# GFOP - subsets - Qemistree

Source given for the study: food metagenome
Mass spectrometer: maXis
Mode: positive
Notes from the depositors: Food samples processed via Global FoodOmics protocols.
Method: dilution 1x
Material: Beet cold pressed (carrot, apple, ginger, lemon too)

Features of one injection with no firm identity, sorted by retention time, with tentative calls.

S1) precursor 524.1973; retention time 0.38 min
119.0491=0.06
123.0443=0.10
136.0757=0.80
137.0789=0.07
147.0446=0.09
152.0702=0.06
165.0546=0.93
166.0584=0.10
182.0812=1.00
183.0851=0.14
By mass alone: 136.0757 C8H10NO+, 123.0443 C7H7O2+. No formula scored well. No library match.

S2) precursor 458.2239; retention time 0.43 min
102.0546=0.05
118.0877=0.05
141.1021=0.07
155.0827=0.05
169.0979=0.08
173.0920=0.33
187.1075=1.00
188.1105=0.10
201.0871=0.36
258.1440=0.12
By mass alone: 173.0920 C7H13N2O3+, 169.0979 C8H13N2O2+, 141.1021 C7H13N2O+, 102.0546 C4H8NO2+. No formula scored well. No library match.

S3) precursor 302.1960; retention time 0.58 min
102.0926=0.06
110.0607=0.08 "C6H8NO+"
116.0708=0.09 "C5H10NO2+"
138.0545=0.14 "C7H8NO2+"
145.0489=0.49 "C6H9O4+ (*CCOC(=O)CCC(=O)O)"
159.1121=0.16
162.0746=0.14
202.1072=1.00 "C9H16NO4+"
203.1107=0.11
302.1924=0.17
[M+H]+ of C15H27NO5, probably CC1(C)CC(O)CC(C)(C)N1CCOC(=O)CCC(=O)O.
Ranked candidates for C15H27NO5 [M+H]+: CC1(C)CC(O)CC(C)(C)N1CCOC(=O)CCC(=O)O (0.70); none of these (0.30)

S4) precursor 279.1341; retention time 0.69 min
70.0684=0.11
91.0548=0.25 "C7H7+"
113.1104=0.06
116.0700=0.31 "C5H10NO2+"
119.0477=0.21
136.0751=1.00 "C8H10NO+"
137.0778=0.06
158.9972=0.05
[M+H]+ of C14H18N2O4; probably tyrosyl-proline, NC(Cc1ccc(O)cc1)C(=O)N1CCCC1C(=O)O or a near isomer.
Ranked candidates for C14H18N2O4 [M+H]+: tyrosyl-proline, NC(Cc1ccc(O)cc1)C(=O)N1CCCC1C(=O)O (0.77); none of these (0.23)

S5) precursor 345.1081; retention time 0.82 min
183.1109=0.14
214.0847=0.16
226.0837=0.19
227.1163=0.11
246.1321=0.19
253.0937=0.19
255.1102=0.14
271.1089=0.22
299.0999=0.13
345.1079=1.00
Best ion formula, uncertain: C17H17N2O6+.

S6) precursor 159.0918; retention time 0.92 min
105.0715=0.08
115.0555=0.63
116.0552=0.11
117.0572=0.92 "C8H7N+•"
118.0650=0.09 "C8H8N+ (loss of C2H3N)"
130.0655=1.00 "C9H8N+ (loss of CH3N)"
131.0702=0.09
132.0803=0.60 "C9H10N+ (loss of HCN)"
142.0634=0.28
159.0907=0.16 "C10H11N2+ (precursor)"
Best ion formula, uncertain: C10H11N2+. The call may need more than this one scan.
Ranked candidates for C10H10N2 [M+H]+: 1,2,3,4-tetrahydropyrrolo[2,3-b]indole, c1ccc2c3c([nH]c2c1)NCC3 (0.28); 3-(aziridin-2-yl)-1H-indole, c1ccc2c(C3CN3)c[nH]c2c1 (0.07); 2-(1H-indol-3-yl)ethanimine, N=CCc1c[nH]c2ccccc12 (0.05); none of these (0.60)

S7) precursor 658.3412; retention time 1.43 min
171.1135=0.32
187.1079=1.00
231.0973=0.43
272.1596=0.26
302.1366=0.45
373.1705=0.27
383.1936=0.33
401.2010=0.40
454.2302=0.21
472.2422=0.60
By mass alone: 171.1135 C8H15N2O2+. No formula scored well. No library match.

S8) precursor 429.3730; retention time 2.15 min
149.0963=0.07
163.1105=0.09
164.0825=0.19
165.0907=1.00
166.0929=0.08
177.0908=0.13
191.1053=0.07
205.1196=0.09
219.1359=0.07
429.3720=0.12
Formula candidates: C29H49O2+, score 0.54. Assuming C29H49O2+: main product ions: 177.0908 C11H13O2+, 165.0907 C10H13O2+, 149.0963 C10H13O+. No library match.

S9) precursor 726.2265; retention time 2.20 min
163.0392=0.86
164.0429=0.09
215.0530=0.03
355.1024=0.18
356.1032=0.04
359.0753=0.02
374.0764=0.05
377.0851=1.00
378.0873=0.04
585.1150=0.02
Formula candidates: C36H37N3NaO12+, score 0.24. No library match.

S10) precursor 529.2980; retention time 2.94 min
119.0801=0.17
169.0961=0.07
195.0763=0.11 "C9H11N2O3+"
202.1195=0.07 "C8H16N3O3+"
229.1546=1.00 "C11H21N2O3+"
230.1135=0.62 "C9H16N3O4+"
230.1572=0.11
231.1155=0.07
300.1904=0.21 "C12H24N6O3+•"
301.1495=0.17
Best ion formula, uncertain: C23H41N6O8+. The call may need more than this one scan.

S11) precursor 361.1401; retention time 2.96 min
91.0556=0.11
95.0483=0.06 "C6H7O+"
119.0506=0.15
151.0433=0.08
151.0762=1.00 "C9H11O2+"
152.0812=0.07
211.0706=0.15 "C9H11N2O4+"
315.1337=0.05 "C17H19N2O4+ (loss of CH2O2)"
317.1490=0.07 "C17H21N2O4+ (loss of CO2)"
361.1375=0.43 "C18H21N2O6+ (precursor)"
Ion C18H21N2O6+, likely [M+H]+ of C18H20N2O6; structure open. Likely class: Phenols.
Ranked candidates for C18H20N2O6 [M+H]+: betaxanthin, COc1cc(CCNC=CC2=CC(C(=O)O)=NC(C(=O)O)C2)ccc1O (0.48); none of these (0.52)

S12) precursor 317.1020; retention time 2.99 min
102.0910=0.08
123.0454=0.42
147.0438=0.21 "C9H7O2+"
149.0591=0.10 "C9H9O2+"
153.0574=0.10
161.0625=0.07
165.0541=1.00 "C9H9O3+"
166.0575=0.12
207.0602=0.08
266.1762=0.08
Best ion formula, uncertain: C17H17O6+. The call may need more than this one scan.

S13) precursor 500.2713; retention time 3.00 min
72.0825=0.33
147.1129=0.31 "C6H15N2O2+"
169.1335=0.71 "C9H17N2O+"
197.1290=0.91 "C10H17N2O2+"
201.1231=1.00 "C9H17N2O3+"
229.1167=0.66 "C8H15N5O3+•"
258.1446=0.34 "C11H20N3O4+"
276.1567=0.28
296.1966=0.30 "C15H26N3O3+"
375.2239=0.32 "C16H31N4O6+"
Ion C22H38N5O8+, likely [M+H]+ of C22H37N5O8; structure open.
Ranked candidates for C22H37N5O8 [M+H]+: CC(C)C(NC(=O)C(CCC(=O)O)NC(=O)C(NC(=O)C1CCCN1)C(C)C)C(=O)NCC(=O)O (in silico) (0.05); CC(C)C(NC(=O)C1CCCN1)C(=O)NC(C(=O)NC(CCC(=O)O)C(=O)NCC(=O)O)C(C)C (in silico) (0.05); none of these (0.90)

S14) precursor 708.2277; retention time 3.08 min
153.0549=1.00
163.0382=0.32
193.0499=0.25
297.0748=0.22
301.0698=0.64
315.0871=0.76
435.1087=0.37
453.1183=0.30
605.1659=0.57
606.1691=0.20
By mass alone: 153.0549 C8H9O3+. No formula scored well. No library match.

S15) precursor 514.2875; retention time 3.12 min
70.0669=0.04
141.1026=0.06 "C7H13N2O+"
169.0964=0.06
201.1233=0.20 "C9H17N2O3+"
215.1387=1.00 "C10H19N2O3+"
216.1419=0.11
229.1180=0.29 "C10H17N2O4+"
230.1208=0.04
286.1753=0.13
300.1534=0.03
Best ion formula, uncertain: C23H40N5O8+.
Ranked candidates for C23H39N5O8 [M+H]+: CC(C)CC(NC(=O)C(N)CC(=O)O)C(=O)NC(C)C(=O)N1CCCC1C(=O)NC(C(=O)O)C(C)C (in silico) (0.11); none of these (0.89)

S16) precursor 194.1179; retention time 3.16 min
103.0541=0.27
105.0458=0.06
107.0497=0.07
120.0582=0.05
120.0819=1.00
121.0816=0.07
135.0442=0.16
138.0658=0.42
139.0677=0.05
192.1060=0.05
Best ion formula, uncertain: C11H16NO2+. The call may need more than this one scan.

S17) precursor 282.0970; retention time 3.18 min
85.0299=0.07
92.0513=0.10
99.0435=0.03
110.0608=0.70 "C6H8NO+"
111.0600=0.03
120.0447=0.16 "C7H6NO+"
135.1182=0.03
138.0549=1.00 "C7H8NO2+"
139.0552=0.03
145.0499=0.03
Best ion formula, uncertain: C13H16NO6+.

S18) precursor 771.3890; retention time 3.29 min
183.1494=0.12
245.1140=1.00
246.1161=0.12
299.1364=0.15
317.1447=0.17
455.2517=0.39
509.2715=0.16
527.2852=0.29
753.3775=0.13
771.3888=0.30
Losses from the precursor: H2O to 753.3775. No formula scored well. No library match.

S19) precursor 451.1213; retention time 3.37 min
131.0510=0.09
165.0536=0.21
166.0576=0.10
202.0588=0.10
227.0533=0.09 "C8H12NaO6+"
317.0991=0.25 "C15H18NaO6+"
365.1231=0.19 "C18H21O8+ (loss of CH3NaO3)"
407.1319=0.91 "C18H24NaO9+ (loss of CO2)"
408.1269=0.10
451.1210=1.00 "C19H24NaO11+ (precursor)"
Best ion formula, uncertain: C19H24NaO11+.

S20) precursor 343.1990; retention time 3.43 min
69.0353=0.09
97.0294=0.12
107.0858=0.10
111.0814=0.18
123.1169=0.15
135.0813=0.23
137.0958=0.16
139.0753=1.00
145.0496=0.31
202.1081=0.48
By mass alone: 123.1169 C9H15+, 107.0858 C8H11+. No formula scored well. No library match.

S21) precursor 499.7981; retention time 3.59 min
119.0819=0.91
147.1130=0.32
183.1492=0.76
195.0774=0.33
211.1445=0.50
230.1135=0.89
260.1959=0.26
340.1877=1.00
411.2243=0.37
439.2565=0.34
By mass alone: 147.1130 C6H15N2O2+, 119.0819 C4H11N2O2+. No formula scored well. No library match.

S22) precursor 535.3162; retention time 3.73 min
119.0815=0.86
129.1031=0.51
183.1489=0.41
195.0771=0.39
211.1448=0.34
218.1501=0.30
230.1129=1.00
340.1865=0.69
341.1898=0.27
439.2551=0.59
By mass alone: 119.0815 C4H11N2O2+. No formula scored well. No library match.

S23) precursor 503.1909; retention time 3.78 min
137.0601=1.00 "C8H9O2+"
147.0443=0.34 "C9H7O2+"
161.0598=0.24 "C10H9O2+"
175.0739=0.31
199.0744=0.14
219.0772=0.13
251.1065=0.31 "C17H15O2+"
279.1016=0.29 "C18H15O3+"
311.1276=0.44 "C19H19O4+"
323.1292=0.16 "C20H19O4+"
Tentatively Dehydrodiconiferyl alcohol 4-O-beta-D-glucopyranoside, COc1cc(C2Oc3c(OC)cc(C=CCO)cc3C2CO)ccc1OC1OC(CO)C(O)C(O)C1O or a related isomer (C26H32O11, [M+H-H2O]+). Likely class: 2-arylbenzofuran flavonoids.
Ranked candidates for C26H32O11 [M+H-H2O]+: Dehydrodiconiferyl alcohol 4-O-beta-D-glucopyranoside, COc1cc(C2Oc3c(OC)cc(C=CCO)cc3C2CO)ccc1OC1OC(CO)C(O)C(O)C1O (0.62); COc1cc(C2Oc3c(OC)cc(C=CCOC4OC(CO)C(O)C(O)C4O)cc3C2CO)ccc1O (0.04); none of these (0.34)

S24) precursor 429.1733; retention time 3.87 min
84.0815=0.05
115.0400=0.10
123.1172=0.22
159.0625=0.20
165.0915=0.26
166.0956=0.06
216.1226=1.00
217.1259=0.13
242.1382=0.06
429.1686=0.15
The ion is C18H30NaO10+. A better scan would help confirm this. Much of the strong signal is not assigned to this ion.

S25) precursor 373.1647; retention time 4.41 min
133.0679=0.07
137.0605=0.49 "C8H9O2+"
143.0486=0.12 "C10H7O+"
153.0554=0.19 "C8H9O3+"
161.0591=0.22 "C10H9O2+"
162.0650=0.05
177.0892=0.06
179.0689=0.20
193.0853=1.00 "C11H13O3+"
194.0900=0.06
Ion C21H25O6+, likely [M+H]+ of C21H24O6; structure open. A better scan would help confirm this.

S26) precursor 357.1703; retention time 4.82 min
117.0710=0.10 "C9H9+"
131.0497=0.18 "C9H7O+"
137.0604=1.00 "C8H9O2+ (*Cc1ccc(O)c(OC)c1)"
145.0642=0.47 "C10H9O+"
162.0670=0.08
163.0735=0.07
177.0914=0.53 "C11H13O2+"
178.0902=0.09
259.1221=0.10
305.0694=0.11
[M+H-H2O]+ of C21H26O6, probably Hexahydrocurcumin, COc1cc(CCC(=O)CC(O)CCc2ccc(O)c(OC)c2)ccc1O. Likely class: Diarylheptanoids.
Ranked candidates: Hexahydrocurcumin, COc1cc(CCC(=O)CC(O)CCc2ccc(O)c(OC)c2)ccc1O as [M+H-H2O]+ (0.72); Gingerenone A, COc1cc(CCC=CC(=O)CCc2ccc(O)c(OC)c2)ccc1O as [M+H]+ (0.04); none of these (0.24)

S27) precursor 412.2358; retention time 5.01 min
119.0356=0.02
131.0505=0.03
136.0621=1.00 "C5H6N5+"
137.0606=0.35 "C8H9O2+"
138.0631=0.04
367.1837=0.03
412.2356=0.24 "C22H30N5O3+ (precursor)"
Tentatively CCCCCC(CC(=O)CCc1ccc(O)c(OC)c1)n1cnc2c(N)ncnc21 (C22H29N5O3, [M+H]+). Likely class: Imidazopyrimidines.
Ranked candidates for C22H29N5O3 [M+H]+: CCCCCC(CC(=O)CCc1ccc(O)c(OC)c1)n1cnc2c(N)ncnc21 (0.65); none of these (0.35)

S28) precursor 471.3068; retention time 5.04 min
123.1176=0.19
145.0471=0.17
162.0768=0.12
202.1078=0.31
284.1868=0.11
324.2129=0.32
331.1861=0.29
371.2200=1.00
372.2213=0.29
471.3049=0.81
By mass alone: 123.1176 C9H15+. No formula scored well. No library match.

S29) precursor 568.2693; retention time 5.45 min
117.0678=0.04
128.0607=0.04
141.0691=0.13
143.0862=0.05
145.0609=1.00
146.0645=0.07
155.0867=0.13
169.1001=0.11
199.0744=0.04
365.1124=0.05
By mass alone: 145.0609 C5H9N2O3+, 143.0862 C11H11+. No formula scored well. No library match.

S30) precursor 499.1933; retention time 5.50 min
137.0601=0.21 "C8H9O2+"
153.0542=0.11 "C8H9O3+"
179.0723=0.10
203.0509=0.05
217.1214=0.06
357.1732=0.05
379.1502=0.22
439.1735=0.24 "C23H28NaO7+ (loss of C2H4O2)"
440.1778=0.05
499.1930=1.00 "C25H32NaO9+ (precursor)"
Tentatively COc1cc(CCC(CC(CCc2cc(O)c(O)c(OC)c2)OC(C)=O)OC(C)=O)ccc1O (C25H32O9, [M+Na]+). Likely class: Diarylheptanoids.
Ranked candidates for C25H32O9 [M+Na]+: COc1cc(CCC(CC(CCc2cc(O)c(O)c(OC)c2)OC(C)=O)OC(C)=O)ccc1O (0.55); none of these (0.45)

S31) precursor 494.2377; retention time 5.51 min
131.0490=0.11 "C9H7O+"
137.0596=1.00 "C8H9O2+"
153.0542=0.93 "C8H9O3+"
163.0749=0.42 "C10H11O2+"
179.0704=0.99 "C10H11O3+"
180.0749=0.14
193.0877=0.20
217.1209=0.25
218.1266=0.09
357.1675=0.37
Tentatively COc1cc(CCC(CC(CCc2cc(O)c(O)c(OC)c2)OC(C)=O)OC(C)=O)ccc1O or a related isomer (C25H32O9, [M+NH4]+). Likely class: Diarylheptanoids.
Ranked candidates for C25H32O9 [M+NH4]+: COc1cc(CCC(CC(CCc2cc(O)c(O)c(OC)c2)OC(C)=O)OC(C)=O)ccc1O (0.39); none of these (0.61)

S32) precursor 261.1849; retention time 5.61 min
103.0544=0.29 "C8H7+"
117.0694=0.20 "C9H9+"
131.0501=0.92 "C9H7O+"
131.0865=0.14 "C10H11+"
137.0601=1.00 "C8H9O2+"
145.0650=0.59 "C10H9O+"
159.0802=0.15 "C11H11O+"
163.0749=0.96 "C10H11O2+ (loss of C7H14)"
177.0903=0.60 "C11H13O2+ (loss of C6H12)"
261.1844=0.13 "C17H25O2+ (precursor)"
Tentatively Paradol, CCCCCCCC(=O)CCc1ccc(O)c(OC)c1 (C17H26O3, [M+H-H2O]+). Likely class: Phenols.
Ranked candidates for C17H26O3 [M+H-H2O]+: Paradol, CCCCCCCC(=O)CCc1ccc(O)c(OC)c1 (0.66); none of these (0.34)

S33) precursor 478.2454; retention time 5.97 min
131.0511=0.07
133.0623=0.05
137.0598=1.00 "C8H9O2+"
151.0754=0.04 "C9H11O2+"
163.0768=0.32
177.0917=0.10 "C11H13O2+"
185.0974=0.09
191.1086=0.05
217.1216=0.27 "C14H17O2+"
341.1731=0.08
Tentatively Diacetoxy-1,7-bis-(4-hydroxy-3-methoxy-phenyl)heptane, COc1cc(CCC(CC(CCc2ccc(O)c(OC)c2)OC(C)=O)OC(C)=O)ccc1O (C25H32O8, [M+NH4]+). Likely class: Diarylheptanoids.
Ranked candidates for C25H32O8 [M+NH4]+: Diacetoxy-1,7-bis-(4-hydroxy-3-methoxy-phenyl)heptane, COc1cc(CCC(CC(CCc2ccc(O)c(OC)c2)OC(C)=O)OC(C)=O)ccc1O (0.60); none of these (0.40)

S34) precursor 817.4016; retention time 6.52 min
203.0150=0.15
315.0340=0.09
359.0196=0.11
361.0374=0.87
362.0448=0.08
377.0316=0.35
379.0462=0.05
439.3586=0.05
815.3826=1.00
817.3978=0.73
The ion is C41H62NaO15+.
